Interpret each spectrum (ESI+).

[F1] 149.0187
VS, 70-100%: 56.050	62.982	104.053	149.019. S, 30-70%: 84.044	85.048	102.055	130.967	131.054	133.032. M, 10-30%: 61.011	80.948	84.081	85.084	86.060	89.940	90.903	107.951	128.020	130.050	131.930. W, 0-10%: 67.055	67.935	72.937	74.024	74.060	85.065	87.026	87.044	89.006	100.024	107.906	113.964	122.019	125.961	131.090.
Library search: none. No formula scored well. Small ions: 74.024 C2H4NO2+. Observed at 25 s.

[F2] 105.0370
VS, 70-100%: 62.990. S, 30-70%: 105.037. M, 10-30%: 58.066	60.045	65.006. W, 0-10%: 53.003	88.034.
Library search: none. No formula scored well. Precursor loses C3H6 to 62.990. Observed at 25 s.

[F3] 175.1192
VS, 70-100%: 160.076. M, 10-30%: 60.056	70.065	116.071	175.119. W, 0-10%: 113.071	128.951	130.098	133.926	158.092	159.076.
The ion is C6H15N4O2+. Much of the strong signal is not assigned to this ion. Observed at 26 s.

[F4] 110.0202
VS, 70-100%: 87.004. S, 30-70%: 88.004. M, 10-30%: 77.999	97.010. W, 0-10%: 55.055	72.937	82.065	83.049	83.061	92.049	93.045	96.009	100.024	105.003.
Probably not a sample metabolite as such: magnesium adduct ion, MgC2H4N3O+. Observed at 27 s.

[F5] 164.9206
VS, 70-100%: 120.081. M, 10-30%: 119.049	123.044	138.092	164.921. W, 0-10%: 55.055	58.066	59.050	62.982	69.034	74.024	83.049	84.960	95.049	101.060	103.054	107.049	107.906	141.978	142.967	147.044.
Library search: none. No formula scored well. Observed at 27 s.

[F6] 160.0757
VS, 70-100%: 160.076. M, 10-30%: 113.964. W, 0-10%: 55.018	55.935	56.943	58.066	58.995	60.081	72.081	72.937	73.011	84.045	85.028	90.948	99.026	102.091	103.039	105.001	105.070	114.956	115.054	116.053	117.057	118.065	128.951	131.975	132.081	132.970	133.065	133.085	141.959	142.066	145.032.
C10H10NO+; most likely C10H9NO as [M+H]+. No structure assigned. Observed at 28 s.

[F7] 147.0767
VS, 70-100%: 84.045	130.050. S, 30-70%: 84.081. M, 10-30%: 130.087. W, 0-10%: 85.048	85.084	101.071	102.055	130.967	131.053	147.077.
Likely Glutamine, NC(=O)CCC(N)C(=O)O (C5H10N2O3, [M+H]+). Class: Carboxylic acids and derivatives. Observed at 28 s.
Peak formulas, by exact mass: m/z 84.045 C4H6NO+ loss of CH5NO2; m/z 101.071 C4H9N2O+ loss of CH2O2; m/z 102.055 C4H8NO2+ loss of CH3NO; m/z 130.050 C5H8NO3+ loss of NH3; m/z 147.077 C5H11N2O3+ (precursor)
Possible structures for C5H10N2O3 [M+H]+ (probability): 0.89 Glutamine, NC(=O)CCC(N)C(=O)O; 0.11 none of these

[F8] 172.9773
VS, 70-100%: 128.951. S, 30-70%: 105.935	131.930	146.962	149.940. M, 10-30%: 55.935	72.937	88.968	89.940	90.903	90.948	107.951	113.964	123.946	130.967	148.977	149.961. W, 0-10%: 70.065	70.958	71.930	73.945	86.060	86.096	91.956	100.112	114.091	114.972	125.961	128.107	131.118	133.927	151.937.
Reads as inorganic or metal-containing ion. Observed at 28 s.

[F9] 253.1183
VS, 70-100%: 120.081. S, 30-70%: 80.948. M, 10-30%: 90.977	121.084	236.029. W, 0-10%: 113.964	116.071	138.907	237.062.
Likely H-Phe-Ser-OH, NC(Cc1ccccc1)C(=O)NC(CO)C(=O)O or a close isomer (C12H16N2O4, [M+H]+). Observed at 28 s.
Peak formulas, by exact mass: m/z 120.081 C8H10N+
Possible structures for C12H16N2O4 [M+H]+ (probability): 0.72 H-Phe-Ser-OH, NC(Cc1ccccc1)C(=O)NC(CO)C(=O)O; 0.28 none of these

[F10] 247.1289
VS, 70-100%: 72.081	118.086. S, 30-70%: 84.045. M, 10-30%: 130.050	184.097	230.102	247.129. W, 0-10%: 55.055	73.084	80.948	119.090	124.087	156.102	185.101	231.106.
Likely gamma-glutamylvaline, CC(C)C(NC(=O)CCC(N)C(=O)O)C(=O)O (C10H18N2O5, [M+H]+). Observed at 29 s.
Peak formulas, by exact mass: m/z 72.081 C4H10N+ valine immonium; m/z 84.045 C4H6NO+; m/z 118.086 C5H12NO2+ (*NC(C(=O)O)C(C)C); m/z 130.050 C5H8NO3+ (*C(=O)CCC(N)C(=O)O); m/z 184.097 C9H14NO3+ loss of CH5NO2; m/z 230.102 C10H16NO5+ loss of NH3; m/z 247.129 C10H19N2O5+ (precursor)
Possible structures for C10H18N2O5 [M+H]+ (probability): 0.70 gamma-glutamylvaline, CC(C)C(NC(=O)CCC(N)C(=O)O)C(=O)O; 0.04 2-amino-5-[[(1S)-1-carboxybutyl]amino]-5-oxopentanoic acid, CCCC(NC(=O)CCC(N)C(=O)O)C(=O)O; 0.26 none of these

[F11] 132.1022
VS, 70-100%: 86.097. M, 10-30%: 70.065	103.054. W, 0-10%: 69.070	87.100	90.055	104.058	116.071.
[M+H]+ of C6H13NO2; a weak lead is Leucine, CC(C)CC(N)C(=O)O or something close to it. Observed at 29 s.
Peak formulas, by exact mass: m/z 70.065 C4H8N+ loss of C2H6O2; m/z 86.097 C5H12N+ loss of CH2O2; m/z 116.071 C5H10NO2+ loss of CH4
Possible structures for C6H13NO2 [M+H]+ (probability): 0.69 Leucine, CC(C)CC(N)C(=O)O; 0.03 Isoleucine, CCC(C)C(N)C(=O)O; 0.28 none of these

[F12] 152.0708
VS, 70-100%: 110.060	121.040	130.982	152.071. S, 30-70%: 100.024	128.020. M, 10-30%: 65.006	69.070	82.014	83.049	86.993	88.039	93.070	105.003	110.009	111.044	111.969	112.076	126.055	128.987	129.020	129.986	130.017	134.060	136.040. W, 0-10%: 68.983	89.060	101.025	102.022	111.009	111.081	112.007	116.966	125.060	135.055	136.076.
Tentatively Acetaminophen, CC(=O)Nc1ccc(O)cc1 (C8H9NO2, [M+H]+). Much of the strong signal is not assigned to this ion. Observed at 29 s.

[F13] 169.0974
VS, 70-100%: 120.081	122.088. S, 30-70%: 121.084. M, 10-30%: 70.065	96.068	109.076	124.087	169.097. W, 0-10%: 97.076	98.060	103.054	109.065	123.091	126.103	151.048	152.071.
The ion is C8H13N2O2+. Observed at 30 s.

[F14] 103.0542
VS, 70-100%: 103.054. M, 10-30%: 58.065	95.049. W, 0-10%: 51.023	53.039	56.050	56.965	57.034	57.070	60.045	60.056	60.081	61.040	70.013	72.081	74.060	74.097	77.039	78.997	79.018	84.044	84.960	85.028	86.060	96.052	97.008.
Tentative composition C8H7+. This ion alone may not settle the call. Observed at 31 s.

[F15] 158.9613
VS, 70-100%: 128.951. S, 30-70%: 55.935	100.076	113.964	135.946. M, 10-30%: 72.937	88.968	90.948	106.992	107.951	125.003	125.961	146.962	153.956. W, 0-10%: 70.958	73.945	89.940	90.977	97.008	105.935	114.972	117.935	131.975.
Reads as inorganic or metal-containing ion. Observed at 32 s.

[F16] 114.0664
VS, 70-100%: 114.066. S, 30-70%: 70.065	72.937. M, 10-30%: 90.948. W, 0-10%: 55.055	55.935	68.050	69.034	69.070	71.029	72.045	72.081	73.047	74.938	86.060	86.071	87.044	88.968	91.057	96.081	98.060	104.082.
Tentative composition C4H8N3O+. Observed at 34 s.

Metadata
Sample origin: Homo sapiens
Instrument: Q Exactive
Study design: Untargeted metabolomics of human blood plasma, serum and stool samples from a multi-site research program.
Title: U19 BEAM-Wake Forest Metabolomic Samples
Tags: Serum, Plasma, Fecal
